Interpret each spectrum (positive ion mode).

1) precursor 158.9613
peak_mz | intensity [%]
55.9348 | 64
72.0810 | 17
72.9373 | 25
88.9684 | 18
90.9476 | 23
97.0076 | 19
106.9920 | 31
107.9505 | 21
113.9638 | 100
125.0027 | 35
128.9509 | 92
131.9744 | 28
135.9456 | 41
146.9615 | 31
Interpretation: Reads as inorganic or metal-containing ion. Confidence 0.80. tR 0.0 min.

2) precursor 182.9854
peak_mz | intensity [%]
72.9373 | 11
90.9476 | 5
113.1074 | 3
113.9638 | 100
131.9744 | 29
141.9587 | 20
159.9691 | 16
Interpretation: Reads as inorganic or metal-containing ion. Confidence 0.80. tR 0.1 min.

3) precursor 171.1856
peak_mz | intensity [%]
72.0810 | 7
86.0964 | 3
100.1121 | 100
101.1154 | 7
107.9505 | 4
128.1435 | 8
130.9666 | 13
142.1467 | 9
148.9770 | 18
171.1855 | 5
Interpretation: C10H23N2+; most likely C10H22N2 as [M+H]+. No structure assigned. Confidence 0.88. tR 0.1 min.
Chance of each structure for C10H22N2 [M+H]+: N,N,N',N'-tetraethylethene-1,2-diamine, CCN(C=CN(CC)CC)CC: 0.17; none of these: 0.83
Peak formulas, by exact mass: 171.1855 C10H23N2+ (precursor); 128.1435 C8H18N+; 100.1121 C6H14N+; 72.0810 C4H10N+

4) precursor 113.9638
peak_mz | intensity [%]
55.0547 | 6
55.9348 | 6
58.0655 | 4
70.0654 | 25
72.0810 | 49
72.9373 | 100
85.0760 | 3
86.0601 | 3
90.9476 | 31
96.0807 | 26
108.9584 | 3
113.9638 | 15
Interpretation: Unassigned. tR 0.1 min.

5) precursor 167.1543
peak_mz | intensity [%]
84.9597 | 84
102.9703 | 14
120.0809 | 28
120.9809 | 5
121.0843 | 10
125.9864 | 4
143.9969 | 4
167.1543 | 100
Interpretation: Tentative composition C10H19N2+. Possibly formed in the source. Much of the strong signal is not assigned to this ion. tR 0.1 min.

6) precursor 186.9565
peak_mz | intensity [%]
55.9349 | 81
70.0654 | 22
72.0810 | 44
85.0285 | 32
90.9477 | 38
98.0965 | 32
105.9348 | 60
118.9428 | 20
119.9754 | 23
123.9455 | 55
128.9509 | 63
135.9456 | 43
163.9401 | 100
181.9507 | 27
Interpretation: Reads as inorganic or metal-containing ion. Confidence 0.80. tR 0.1 min.

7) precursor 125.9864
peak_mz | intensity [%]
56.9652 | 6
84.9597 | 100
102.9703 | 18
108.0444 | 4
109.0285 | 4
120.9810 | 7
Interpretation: Reads as calcium adduct ion (CaC3H4NO2+). Confidence 0.65. tR 0.1 min.

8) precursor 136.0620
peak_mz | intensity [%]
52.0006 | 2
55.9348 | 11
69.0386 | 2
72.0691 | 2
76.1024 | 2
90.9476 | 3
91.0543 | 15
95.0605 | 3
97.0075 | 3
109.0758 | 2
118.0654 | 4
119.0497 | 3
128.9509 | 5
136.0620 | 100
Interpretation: Tentative composition C5H6N5+. tR 0.1 min.

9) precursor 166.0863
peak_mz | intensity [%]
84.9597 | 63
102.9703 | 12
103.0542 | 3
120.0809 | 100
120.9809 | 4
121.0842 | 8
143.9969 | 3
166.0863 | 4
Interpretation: [M+H]+ of C9H11NO2; best candidate, uncertain: Phenylalanine, NC(Cc1ccccc1)C(=O)O. Confidence 0.50. tR 0.1 min.
Chance of each structure for C9H11NO2 [M+H]+: Phenylalanine, NC(Cc1ccccc1)C(=O)O: 0.50; none of these: 0.50
Peak formulas, by exact mass: 166.0863 C9H12NO2+ (precursor); 120.0809 C8H10N+

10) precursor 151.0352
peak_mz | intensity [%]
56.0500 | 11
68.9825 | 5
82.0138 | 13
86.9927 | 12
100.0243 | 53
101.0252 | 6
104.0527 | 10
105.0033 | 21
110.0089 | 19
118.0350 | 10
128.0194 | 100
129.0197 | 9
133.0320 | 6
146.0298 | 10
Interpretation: Reads as magnesium adduct ion (MgC5H7N2O2+). Confidence 0.79. tR 0.1 min.

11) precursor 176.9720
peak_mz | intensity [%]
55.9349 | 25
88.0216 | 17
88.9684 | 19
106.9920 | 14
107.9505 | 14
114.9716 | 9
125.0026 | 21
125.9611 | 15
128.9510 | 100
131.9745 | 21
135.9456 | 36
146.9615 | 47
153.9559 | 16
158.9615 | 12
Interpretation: Reads as inorganic or metal-containing ion. Confidence 0.80. tR 0.1 min.

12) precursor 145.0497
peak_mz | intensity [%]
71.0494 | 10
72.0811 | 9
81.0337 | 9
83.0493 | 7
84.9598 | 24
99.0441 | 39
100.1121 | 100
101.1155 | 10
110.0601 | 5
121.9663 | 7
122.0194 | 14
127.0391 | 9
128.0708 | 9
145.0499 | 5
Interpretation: Composition C6H9O4+; not identified further. Much of the strong signal is not assigned to this ion. tR 0.1 min.

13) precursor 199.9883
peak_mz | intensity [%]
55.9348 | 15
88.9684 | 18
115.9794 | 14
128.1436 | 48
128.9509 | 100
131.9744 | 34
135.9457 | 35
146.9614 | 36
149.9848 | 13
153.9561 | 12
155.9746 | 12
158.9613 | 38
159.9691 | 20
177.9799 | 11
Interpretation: Reads as inorganic or metal-containing ion. Confidence 0.80. tR 0.1 min.

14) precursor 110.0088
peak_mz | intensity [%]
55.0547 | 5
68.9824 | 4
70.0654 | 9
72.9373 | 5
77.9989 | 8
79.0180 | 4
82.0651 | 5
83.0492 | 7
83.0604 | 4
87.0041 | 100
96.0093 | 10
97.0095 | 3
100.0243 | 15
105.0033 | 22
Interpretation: Reads as magnesium adduct ion (MgC3H4NO2+). Confidence 0.94. tR 0.1 min.

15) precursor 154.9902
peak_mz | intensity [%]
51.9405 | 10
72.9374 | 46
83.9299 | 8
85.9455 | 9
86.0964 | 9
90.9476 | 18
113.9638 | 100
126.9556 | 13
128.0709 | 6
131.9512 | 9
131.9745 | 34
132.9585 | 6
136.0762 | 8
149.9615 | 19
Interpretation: Reads as inorganic or metal-containing ion. Confidence 0.80. tR 0.1 min.

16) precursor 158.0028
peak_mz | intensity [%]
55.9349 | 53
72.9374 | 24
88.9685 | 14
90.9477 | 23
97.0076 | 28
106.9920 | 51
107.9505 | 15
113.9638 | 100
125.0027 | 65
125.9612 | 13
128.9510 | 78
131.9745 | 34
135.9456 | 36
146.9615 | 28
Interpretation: Reads as inorganic or metal-containing ion. Confidence 0.80. tR 0.2 min.

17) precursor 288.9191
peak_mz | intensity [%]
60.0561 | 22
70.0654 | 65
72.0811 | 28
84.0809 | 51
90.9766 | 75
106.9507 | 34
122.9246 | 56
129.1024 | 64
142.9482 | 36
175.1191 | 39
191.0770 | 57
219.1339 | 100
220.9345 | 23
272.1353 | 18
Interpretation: By mass alone: 84.0809 C5H10N+, 72.0811 C4H10N+, 70.0654 C4H8N+. tR 0.2 min.

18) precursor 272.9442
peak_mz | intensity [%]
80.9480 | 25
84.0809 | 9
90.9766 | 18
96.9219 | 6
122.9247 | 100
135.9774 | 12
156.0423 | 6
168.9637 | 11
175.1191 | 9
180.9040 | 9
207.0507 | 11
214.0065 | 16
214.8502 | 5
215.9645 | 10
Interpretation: Reads as inorganic or metal-containing ion. A better scan would help confirm this. Confidence 0.78. tR 0.2 min.

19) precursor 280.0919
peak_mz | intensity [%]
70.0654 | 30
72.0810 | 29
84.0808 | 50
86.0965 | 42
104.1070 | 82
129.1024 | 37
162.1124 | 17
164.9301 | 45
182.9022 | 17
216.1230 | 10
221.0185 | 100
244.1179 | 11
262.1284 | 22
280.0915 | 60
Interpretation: [M+Na]+ of C8H20NO6P; best candidate, uncertain: Glycero-3-phosphocholine, C[N+](C)(C)CCOP(=O)([O-])OCC(O)CO. Class: Glycerophospholipids. Confidence 0.58. tR 0.2 min.
Chance of each structure for C8H20NO6P [M+Na]+: Glycero-3-phosphocholine, C[N+](C)(C)CCOP(=O)([O-])OCC(O)CO: 0.58; beta-glycerylphosphocholine, C[N+](C)(C)CCOP(=O)([O-])OC(CO)CO: 0.07; none of these: 0.35
Peak formulas, by exact mass: 280.0915 C8H20NNaO6P+ (precursor); 221.0185 C5H11NaO6P+; 162.1124 C7H16NO3+; 104.1070 C5H14NO+; 86.0965 C5H12N+; 84.0808 C5H10N+; 72.0810 C4H10N+; 70.0654 C4H8N+

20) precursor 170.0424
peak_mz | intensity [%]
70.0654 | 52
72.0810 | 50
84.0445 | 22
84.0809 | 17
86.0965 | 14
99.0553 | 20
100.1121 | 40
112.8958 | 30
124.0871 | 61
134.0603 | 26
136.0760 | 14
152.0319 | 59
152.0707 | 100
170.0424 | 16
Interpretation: Composition C5H9NNaO4+; not identified further. Much of the strong signal is not assigned to this ion. tR 0.3 min.

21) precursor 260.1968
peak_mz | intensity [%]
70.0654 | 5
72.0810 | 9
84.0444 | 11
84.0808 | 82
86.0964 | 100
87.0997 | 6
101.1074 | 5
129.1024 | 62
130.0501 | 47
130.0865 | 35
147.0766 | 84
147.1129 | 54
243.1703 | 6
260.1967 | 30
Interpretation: [M+H]+ of C12H25N3O3; probably H-Lys-Leu-OH, CC(C)CC(NC(=O)C(N)CCCCN)C(=O)O or a near isomer. Class: Carboxylic acids and derivatives. Confidence 0.74. tR 0.3 min.
Chance of each structure for C12H25N3O3 [M+H]+: Lysyl-Isoleucine, CCC(C)C(NC(=O)C(N)CCCCN)C(=O)O: 0.09; isoleucyl-lysine, CCC(C)C(N)C(=O)NC(CCCCN)C(=O)O: 0.05; H-Lys-Leu-OH, CC(C)CC(NC(=O)C(N)CCCCN)C(=O)O: 0.05; 6-amino-2-(2-aminohexanoylamino)hexanoic acid, CCCCC(N)C(=O)NC(CCCCN)C(=O)O: 0.03; none of these: 0.78
Peak formulas, by exact mass: 260.1967 C12H26N3O3+ (precursor); 243.1703 C12H23N2O3+; 147.1129 C6H15N2O2+; 147.0766 C5H11N2O3+; 130.0865 C6H12NO2+; 130.0501 C5H8NO3+; 129.1024 C6H13N2O+; 101.1074 C5H13N2+; 86.0964 C5H12N+; 84.0808 C5H10N+; 84.0444 C4H6NO+; 72.0810 C4H10N+; 70.0654 C4H8N+

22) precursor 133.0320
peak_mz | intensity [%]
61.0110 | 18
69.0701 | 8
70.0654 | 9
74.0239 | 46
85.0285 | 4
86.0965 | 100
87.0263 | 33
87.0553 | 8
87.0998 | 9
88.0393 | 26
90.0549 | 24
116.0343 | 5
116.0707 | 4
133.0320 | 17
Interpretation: Losses from the precursor: CH2O2 to 87.0263. By mass alone: 87.0553 C3H7N2O+, 69.0701 C5H9+. tR 0.3 min.

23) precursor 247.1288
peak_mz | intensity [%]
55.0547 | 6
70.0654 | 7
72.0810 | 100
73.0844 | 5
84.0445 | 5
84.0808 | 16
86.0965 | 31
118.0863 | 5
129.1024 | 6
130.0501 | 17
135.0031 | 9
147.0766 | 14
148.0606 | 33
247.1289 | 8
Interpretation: C10H19N2O5+; most likely C10H18N2O5 as [M+H]+. No structure assigned. Class: Carboxylic acids and derivatives. Confidence 1.00. tR 0.3 min.
Chance of each structure for C10H18N2O5 [M+H]+: Val-Glu, CC(C)C(N)C(=O)NC(CCC(=O)O)C(=O)O: 0.30; gamma-glutamylvaline, CC(C)C(NC(=O)CCC(N)C(=O)O)C(=O)O: 0.04; none of these: 0.66
Peak formulas, by exact mass: 247.1289 C10H19N2O5+ (precursor); 148.0606 C5H10NO4+; 147.0766 C5H11N2O3+; 135.0031 C2H3N2O5+; 130.0501 C5H8NO3+; 129.1024 C6H13N2O+; 118.0863 C5H12NO2+; 86.0965 C5H12N+; 84.0808 C5H10N+; 84.0445 C4H6NO+; 72.0810 C4H10N+; 70.0654 C4H8N+; 55.0547 C4H7+

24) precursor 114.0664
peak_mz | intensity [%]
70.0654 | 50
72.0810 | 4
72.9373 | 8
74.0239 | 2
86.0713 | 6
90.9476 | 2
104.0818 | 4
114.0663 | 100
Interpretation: Composition C4H8N3O+; not identified further. tR 0.3 min.

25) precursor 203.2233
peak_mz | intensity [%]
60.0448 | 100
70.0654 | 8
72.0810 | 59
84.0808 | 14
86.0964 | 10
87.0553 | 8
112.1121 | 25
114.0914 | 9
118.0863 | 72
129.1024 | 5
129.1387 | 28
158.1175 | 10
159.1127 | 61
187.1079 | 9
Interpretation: Composition C10H27N4+; not identified further. Much of the strong signal is not assigned to this ion. tR 0.3 min.

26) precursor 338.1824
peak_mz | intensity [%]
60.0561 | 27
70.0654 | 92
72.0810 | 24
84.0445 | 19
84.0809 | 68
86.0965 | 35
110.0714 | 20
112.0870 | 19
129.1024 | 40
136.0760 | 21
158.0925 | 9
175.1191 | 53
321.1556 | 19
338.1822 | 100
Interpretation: Tentatively Kyotorphin, N=C(N)NCCCC(NC(=O)C(N)Cc1ccc(O)cc1)C(=O)O or a related isomer (C15H23N5O4, [M+H]+). Class: Carboxylic acids and derivatives. Confidence 0.51. tR 0.3 min.
Chance of each structure for C15H23N5O4 [M+H]+: Kyotorphin, N=C(N)NCCCC(NC(=O)C(N)Cc1ccc(O)cc1)C(=O)O: 0.40; Arginyltyrosine, N=C(N)NCCCC(N)C(=O)NC(Cc1ccc(O)cc1)C(=O)O: 0.38; none of these: 0.22
Peak formulas, by exact mass: 338.1822 C15H24N5O4+ (precursor); 321.1556 C15H21N4O4+; 175.1191 C6H15N4O2+; 158.0925 C6H12N3O2+; 136.0760 C8H10NO+; 129.1024 C6H13N2O+; 112.0870 C5H10N3+; 110.0714 C5H8N3+; 86.0965 C5H12N+; 84.0809 C5H10N+; 84.0445 C4H6NO+; 72.0810 C4H10N+; 70.0654 C4H8N+

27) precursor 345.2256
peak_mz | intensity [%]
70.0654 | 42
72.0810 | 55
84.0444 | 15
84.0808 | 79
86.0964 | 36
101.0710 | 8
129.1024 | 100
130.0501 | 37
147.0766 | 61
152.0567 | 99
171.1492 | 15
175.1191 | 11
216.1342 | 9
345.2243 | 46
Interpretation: Tentative composition C14H29N6O4+. A better scan would help confirm this. Confidence 0.71. tR 0.3 min.
Peak formulas, by exact mass: 345.2243 C14H29N6O4+ (precursor); 216.1342 C9H18N3O3+; 175.1191 C6H15N4O2+; 171.1492 C9H19N2O+; 152.0567 C5H6N5O+; 147.0766 C5H11N2O3+; 130.0501 C5H8NO3+; 129.1024 C6H13N2O+; 101.0710 C4H9N2O+; 86.0964 C5H12N+; 84.0808 C5H10N+; 84.0444 C4H6NO+; 72.0810 C4H10N+; 70.0654 C4H8N+

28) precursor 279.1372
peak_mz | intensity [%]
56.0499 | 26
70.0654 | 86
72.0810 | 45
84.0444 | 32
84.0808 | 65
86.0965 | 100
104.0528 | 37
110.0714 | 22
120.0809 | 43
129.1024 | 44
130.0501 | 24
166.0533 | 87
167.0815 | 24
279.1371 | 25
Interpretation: C11H23N2O4S+; most likely C11H22N2O4S as [M+H]+. No structure assigned. Class: Carboxylic acids and derivatives. Confidence 0.87. tR 0.4 min.
Chance of each structure for C11H22N2O4S [M+H]+: Ile-Met(O), CCC(C)C(N)C(=O)NC(CC[S+](C)[O-])C(=O)O: 0.06; CC(C)CC(N)C(=O)NC(CCS(C)=O)C(=O)O: 0.04; none of these: 0.90
Peak formulas, by exact mass: 279.1371 C11H23N2O4S+ (precursor); 167.0815 C8H11N2O2+; 166.0533 C5H12NO3S+; 130.0501 C5H8NO3+; 129.1024 C6H13N2O+; 120.0809 C8H10N+; 104.0528 C4H10NS+; 86.0965 C5H12N+; 84.0808 C5H10N+; 84.0444 C4H6NO+; 72.0810 C4H10N+; 70.0654 C4H8N+; 56.0499 C3H6N+

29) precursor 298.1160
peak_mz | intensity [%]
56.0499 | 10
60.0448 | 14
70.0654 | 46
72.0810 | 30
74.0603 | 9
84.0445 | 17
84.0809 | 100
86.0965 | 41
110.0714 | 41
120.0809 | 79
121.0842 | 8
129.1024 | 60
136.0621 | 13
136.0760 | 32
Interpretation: Tentative composition C11H21KN3O4+. This ion alone may not settle the call. Confidence 0.71. tR 0.4 min.
Peak formulas, by exact mass: 136.0760 C8H10NO+; 129.1024 C6H13N2O+; 120.0809 C8H10N+; 110.0714 C5H8N3+; 86.0965 C5H12N+; 84.0809 C5H10N+; 84.0445 C4H6NO+; 74.0603 C3H8NO+; 72.0810 C4H10N+; 70.0654 C4H8N+; 60.0448 C2H6NO+; 56.0499 C3H6N+

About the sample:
Species: Streptococcus mitis
MS platform: Q Exactive
Preparation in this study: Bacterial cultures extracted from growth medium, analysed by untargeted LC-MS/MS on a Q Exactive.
Time: 72 h
Material: bacterial culture
Treatment: no bile acids (control)
Strain: G000027165 | Streptococcus mitis bv2 F0392
Title: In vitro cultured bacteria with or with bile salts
